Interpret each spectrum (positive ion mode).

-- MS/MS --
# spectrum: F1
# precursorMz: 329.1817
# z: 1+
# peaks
* 70.0653   100 <C4H8N+>
* 72.0809   44 <C4H10N+>
* 215.1393   24 <C10H19N2O3+>
* 295.1290   22
* 225.1235   22 <C11H17N2O3+>
* 214.1187   19 <C9H16N3O3+>
* 116.0707   19 <C5H10NO2+>
* 312.1557   17 <C14H22N3O5+ loss of NH3>
* 329.1819   15 <C14H25N4O5+ precursor>
* 196.0607   12 <C9H10NO4+>
* 253.1186   10 <C12H17N2O4+ loss of C2H8N2O>
* 125.0711   9 <C6H9N2O+>
* 87.0553   8 <C3H7N2O+>
* 311.1703   8
* 212.1030   7 <C9H14N3O3+>
* 195.0767   6 <C9H11N2O3+>
* 81.0336   5 <C5H5O+>
* 197.0921   5 <C9H13N2O3+>
* 184.1085   5 <C8H14N3O2+>
* 55.0546   4 <C4H7+>
* 110.0238   4 <C5H4NO2+>
* 169.0971   4
* 84.9598   4
* 86.0964   4
* 127.0868   3
* 311.1309   3
* 171.0767   3
* 294.1451   3
* 230.1140   3
* 213.0875   3
* 232.9290   2
* 150.0544   2
* 110.0714   2
* 158.9275   2
* 84.0808   2
* 70.0289   2
Interpretation: [M+H]+ of C14H24N4O5; a weak lead is Asn-Pro-Val, CC(C)C(NC(=O)C1CCCN1C(=O)C(N)CC(N)=O)C(=O)O or something close to it. (p = 0.69). Retention 0.8 min.
Possible structures for C14H24N4O5 [M+H]+ (probability): Asn-Pro-Val, CC(C)C(NC(=O)C1CCCN1C(=O)C(N)CC(N)=O)C(=O)O (0.69); other (0.31)

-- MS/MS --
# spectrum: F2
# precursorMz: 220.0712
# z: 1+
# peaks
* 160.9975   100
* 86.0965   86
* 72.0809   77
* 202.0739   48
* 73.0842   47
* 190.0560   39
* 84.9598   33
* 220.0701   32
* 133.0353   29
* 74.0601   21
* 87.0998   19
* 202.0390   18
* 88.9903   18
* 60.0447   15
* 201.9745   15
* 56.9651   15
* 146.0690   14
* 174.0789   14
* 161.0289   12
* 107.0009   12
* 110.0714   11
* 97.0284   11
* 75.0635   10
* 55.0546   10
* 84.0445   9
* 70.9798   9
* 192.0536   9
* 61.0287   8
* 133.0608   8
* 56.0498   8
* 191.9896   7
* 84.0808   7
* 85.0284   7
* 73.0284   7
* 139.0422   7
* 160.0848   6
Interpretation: Ion formula probably C6H16NNaO4P+. This ion alone may not settle the call. Retention 0.4 min.

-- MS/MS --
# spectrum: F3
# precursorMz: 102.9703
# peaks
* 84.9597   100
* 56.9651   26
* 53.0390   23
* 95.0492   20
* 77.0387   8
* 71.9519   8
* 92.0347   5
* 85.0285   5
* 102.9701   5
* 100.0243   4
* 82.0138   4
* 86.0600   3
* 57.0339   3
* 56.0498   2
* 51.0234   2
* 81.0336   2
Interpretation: Reads as inorganic or metal-containing ion. (p = 0.80). Retention 0.8 min.

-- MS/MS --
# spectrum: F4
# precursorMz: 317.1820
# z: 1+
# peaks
* 86.0965   100 <C5H12N+>
* 200.1031   62 <C8H14N3O3+>
* 89.0710   50 <C3H9N2O+>
* 147.0765   36 <C5H11N2O3+>
* 84.0445   32 <C4H6NO+>
* 72.0809   28 <C4H10N+>
* 183.0768   26 <C8H11N2O3+>
* 70.0653   23 <C4H8N+>
* 171.1129   17 <C8H15N2O2+>
* 166.0500   17 <C8H8NO3+>
* 228.1344   14 <C10H18N3O3+ loss of C3H7NO2>
* 317.1837   13 <C13H25N4O5+ precursor>
* 204.0980   13 <C7H14N3O4+>
* 84.0808   13 <C5H10N+>
* 143.1182   12 <C7H15N2O+>
* 248.0167   12
* 90.0550   12 <C3H8NO2+>
* 130.0500   12 <C5H8NO3+>
* 101.0712   10 <C4H9N2O+>
* 83.0605   10 <C4H7N2+>
* 69.0701   9 <C5H9+>
* 183.1129   9 <C9H15N2O2+>
* 75.0554   7 <C2H7N2O+>
* 129.0659   7 <C5H9N2O2+>
* 229.0050   7
* 138.0552   6 <C7H8NO2+>
* 115.0502   6 <C4H7N2O2+>
* 71.0686   6
* 87.0554   6 <C3H7N2O+>
* 229.1193   5 <C10H17N2O4+ loss of C3H8N2O>
* 299.1721   5 <C13H23N4O4+ loss of H2O>
* 190.9892   5
* 118.0861   4 <C5H12NO2+>
* 242.9516   4
* 129.1023   4 <C6H13N2O+>
* 300.1562   4 <C13H22N3O5+ loss of NH3>
Interpretation: [M+H]+ of C13H24N4O5; a weak lead is Ala-Gln-Val, CC(N)C(=O)NC(CCC(N)=O)C(=O)NC(C(=O)O)C(C)C or something close to it. (p = 0.52). Retention 0.7 min.
Possible structures for C13H24N4O5 [M+H]+ (probability): Ala-Gln-Val, CC(N)C(=O)NC(CCC(N)=O)C(=O)NC(C(=O)O)C(C)C (0.52); other (0.48)

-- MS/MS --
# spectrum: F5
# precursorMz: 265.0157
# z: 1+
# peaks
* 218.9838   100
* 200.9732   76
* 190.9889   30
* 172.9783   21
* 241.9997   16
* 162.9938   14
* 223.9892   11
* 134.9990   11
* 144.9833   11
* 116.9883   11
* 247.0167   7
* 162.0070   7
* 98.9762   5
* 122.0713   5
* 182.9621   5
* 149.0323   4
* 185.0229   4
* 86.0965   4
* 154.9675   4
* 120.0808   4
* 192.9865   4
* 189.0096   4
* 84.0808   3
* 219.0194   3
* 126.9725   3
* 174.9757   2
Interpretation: Reads as metal adduct ion. (p = 0.66). Retention 0.7 min.

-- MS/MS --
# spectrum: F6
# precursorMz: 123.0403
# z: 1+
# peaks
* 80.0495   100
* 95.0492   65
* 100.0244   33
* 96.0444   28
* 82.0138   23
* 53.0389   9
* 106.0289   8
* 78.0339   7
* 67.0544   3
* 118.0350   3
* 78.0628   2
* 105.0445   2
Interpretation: Ion formula probably C2H7N2O4+. May be an in-source fragment. Retention 0.5 min.

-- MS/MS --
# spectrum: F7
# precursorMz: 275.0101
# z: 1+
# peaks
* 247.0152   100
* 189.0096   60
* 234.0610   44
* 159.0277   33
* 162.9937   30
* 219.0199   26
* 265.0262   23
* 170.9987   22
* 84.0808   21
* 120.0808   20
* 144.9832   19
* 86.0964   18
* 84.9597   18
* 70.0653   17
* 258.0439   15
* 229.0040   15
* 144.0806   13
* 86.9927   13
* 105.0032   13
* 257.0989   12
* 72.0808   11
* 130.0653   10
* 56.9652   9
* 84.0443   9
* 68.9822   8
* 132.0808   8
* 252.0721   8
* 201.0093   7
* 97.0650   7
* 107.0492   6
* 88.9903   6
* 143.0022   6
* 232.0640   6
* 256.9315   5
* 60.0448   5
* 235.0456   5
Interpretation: Losses from the precursor: CO to 247.0152, CH2O2 to 229.0040, C3H2O3 to 189.0096. By mass alone: 72.0808 C4H10N+, 70.0653 C4H8N+, 60.0448 C2H6NO+. Often a marker: 70.0653 (proline immonium); isomers are possible. Retention 0.8 min.

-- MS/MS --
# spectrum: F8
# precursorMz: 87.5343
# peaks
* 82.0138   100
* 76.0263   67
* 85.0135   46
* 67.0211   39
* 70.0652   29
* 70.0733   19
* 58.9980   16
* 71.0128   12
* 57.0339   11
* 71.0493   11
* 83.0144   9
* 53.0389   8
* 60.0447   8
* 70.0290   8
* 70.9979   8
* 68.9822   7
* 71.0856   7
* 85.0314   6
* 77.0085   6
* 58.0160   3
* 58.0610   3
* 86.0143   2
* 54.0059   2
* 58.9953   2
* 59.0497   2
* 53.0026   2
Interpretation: No annotation. Retention 0.6 min.

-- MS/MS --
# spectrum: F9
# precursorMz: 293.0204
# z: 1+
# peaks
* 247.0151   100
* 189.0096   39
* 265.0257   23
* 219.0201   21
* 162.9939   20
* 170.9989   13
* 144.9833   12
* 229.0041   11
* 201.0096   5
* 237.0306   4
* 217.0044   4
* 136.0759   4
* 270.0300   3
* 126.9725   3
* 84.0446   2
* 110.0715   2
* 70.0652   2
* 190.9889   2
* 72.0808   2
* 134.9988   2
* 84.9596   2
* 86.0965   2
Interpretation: Losses from the precursor: CO to 265.0257, CH2O2 to 247.0151, CH2O2 + H2O to 229.0041, C2H2O3 to 219.0201. Ranked ion formulas (unconfirmed): C10H10N2NaO5S+ (score 0.11, explains 97%). Retention 0.7 min.

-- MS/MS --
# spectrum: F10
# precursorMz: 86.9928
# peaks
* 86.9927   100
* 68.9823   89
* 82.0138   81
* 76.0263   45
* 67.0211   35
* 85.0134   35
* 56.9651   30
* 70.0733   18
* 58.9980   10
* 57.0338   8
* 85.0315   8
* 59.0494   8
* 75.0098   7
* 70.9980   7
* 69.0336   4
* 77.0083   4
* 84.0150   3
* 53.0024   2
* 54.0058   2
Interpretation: Losses from the precursor: H2O to 68.9823, CO to 58.9980. Retention 0.7 min.

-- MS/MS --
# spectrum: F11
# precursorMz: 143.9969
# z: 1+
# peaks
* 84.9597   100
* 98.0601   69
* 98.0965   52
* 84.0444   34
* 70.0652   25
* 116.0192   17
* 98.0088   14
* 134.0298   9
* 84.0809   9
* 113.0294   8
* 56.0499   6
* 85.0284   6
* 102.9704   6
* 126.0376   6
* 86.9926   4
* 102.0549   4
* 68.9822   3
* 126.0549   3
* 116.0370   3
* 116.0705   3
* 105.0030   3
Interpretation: Unknown. Retention 0.7 min.

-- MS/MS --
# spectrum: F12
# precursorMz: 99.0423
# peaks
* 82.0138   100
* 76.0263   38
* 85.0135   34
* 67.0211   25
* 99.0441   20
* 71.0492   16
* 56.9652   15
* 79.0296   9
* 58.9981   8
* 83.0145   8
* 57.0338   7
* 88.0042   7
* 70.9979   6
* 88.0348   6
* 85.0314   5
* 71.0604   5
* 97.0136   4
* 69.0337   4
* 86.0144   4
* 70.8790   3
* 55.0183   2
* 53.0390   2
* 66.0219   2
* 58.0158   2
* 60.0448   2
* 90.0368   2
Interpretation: Ion formula probably C5H7O2+. Retention 0.8 min.

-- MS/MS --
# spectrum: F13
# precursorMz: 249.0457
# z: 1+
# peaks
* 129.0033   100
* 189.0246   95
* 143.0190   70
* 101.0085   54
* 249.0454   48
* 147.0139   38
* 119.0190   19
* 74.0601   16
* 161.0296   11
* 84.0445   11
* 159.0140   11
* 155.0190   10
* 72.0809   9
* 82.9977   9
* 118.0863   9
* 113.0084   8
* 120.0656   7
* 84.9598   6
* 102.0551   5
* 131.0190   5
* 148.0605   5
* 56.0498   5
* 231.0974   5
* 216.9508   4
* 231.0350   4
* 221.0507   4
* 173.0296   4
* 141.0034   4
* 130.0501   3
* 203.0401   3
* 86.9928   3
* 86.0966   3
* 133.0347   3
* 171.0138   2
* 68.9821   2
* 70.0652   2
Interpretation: Losses from the precursor: C2H4O2 to 189.0246. Retention 0.4 min.

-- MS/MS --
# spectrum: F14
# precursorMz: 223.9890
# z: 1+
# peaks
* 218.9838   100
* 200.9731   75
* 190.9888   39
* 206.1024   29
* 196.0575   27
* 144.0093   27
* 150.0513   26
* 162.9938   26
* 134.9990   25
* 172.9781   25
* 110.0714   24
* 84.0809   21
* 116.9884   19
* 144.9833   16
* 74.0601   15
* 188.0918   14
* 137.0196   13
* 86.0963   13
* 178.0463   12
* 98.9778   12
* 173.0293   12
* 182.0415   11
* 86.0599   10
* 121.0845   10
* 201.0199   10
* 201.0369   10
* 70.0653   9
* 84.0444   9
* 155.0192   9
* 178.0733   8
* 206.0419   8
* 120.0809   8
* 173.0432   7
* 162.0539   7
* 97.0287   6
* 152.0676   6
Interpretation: Reads as inorganic or metal-containing ion. This scan alone may not settle the call. (p = 0.78). Retention 0.6 min.

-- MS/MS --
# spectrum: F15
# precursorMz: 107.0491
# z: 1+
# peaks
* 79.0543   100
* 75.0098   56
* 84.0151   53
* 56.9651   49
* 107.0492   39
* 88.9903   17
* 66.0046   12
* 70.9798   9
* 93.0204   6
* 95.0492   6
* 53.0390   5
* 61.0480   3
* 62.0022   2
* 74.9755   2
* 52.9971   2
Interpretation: Composition C7H7O+; not identified further. Much of the strong signal is not assigned to this ion. Retention 0.7 min.

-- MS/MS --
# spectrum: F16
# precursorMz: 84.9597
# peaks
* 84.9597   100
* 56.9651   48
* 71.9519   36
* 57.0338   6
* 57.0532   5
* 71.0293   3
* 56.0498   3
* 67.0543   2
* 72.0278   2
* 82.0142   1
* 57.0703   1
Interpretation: Losses from the precursor: CO to 56.9651. Retention 0.8 min.

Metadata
Species: Mus musculus
MS platform: Q Exactive
Method: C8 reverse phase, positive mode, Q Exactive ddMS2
Treatment: Trypanosoma cruzi infection
Material: small intestine contents
Time: 89 days post infection
Dataset: Mice GIMap Small-Intestine Positive
